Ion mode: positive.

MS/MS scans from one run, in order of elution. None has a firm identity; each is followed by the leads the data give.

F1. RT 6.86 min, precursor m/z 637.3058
  147.117	8 [C11H15+]
  239.047	6 [C11H12O4P+]
  337.024	38 [C11H15O8P2+]
  338.029	5
  393.087	39 [C15H23O8P2+]
  394.091	7
  469.119	9 [C21H27O8P2+]
  525.181	41 [C25H35O8P2+]
  526.183	11
  581.243	100 [C29H43O8P2+]
  582.247	32
  583.250	6
  637.305	28 [precursor]
Annotation: Ion formula probably C33H51O8P2+. Estimated probability 0.58.
Ranked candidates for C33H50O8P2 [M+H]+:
  CC(C)(C)c1ccc(OP2(=O)OCC3(CO2)COP(=O)(Oc2ccc(C(C)(C)C)cc2C(C)(C)C)OC3)c(C(C)(C)C)c1: 47%
  not listed: 53%

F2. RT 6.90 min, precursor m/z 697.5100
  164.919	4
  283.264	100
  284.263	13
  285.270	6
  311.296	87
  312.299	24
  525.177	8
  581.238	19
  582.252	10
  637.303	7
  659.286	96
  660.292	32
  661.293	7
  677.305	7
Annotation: Ion formula probably C36H73O12+. A better scan would help confirm this.

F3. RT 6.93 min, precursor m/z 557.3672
  83.085	1 [C6H11+]
  184.890	2
  201.117	1
  319.139	11 [C14H23O8+]
  320.135	3
  499.365	6 [C28H51O7+]
  500.363	3
  557.367	100 [precursor]
Annotation: [M+Na]+ of C28H54O9; a weak lead is CCCCCCCCCCCCCCCC(=O)OCCOCCOCCOCCOCCOCC(=O)O or something close to it. A better scan would help confirm this. Estimated probability 0.69.
Ranked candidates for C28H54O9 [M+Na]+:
  CCCCCCCCCCCCCCCC(=O)OCCOCCOCCOCCOCCOCC(=O)O: 69%
  not listed: 31%
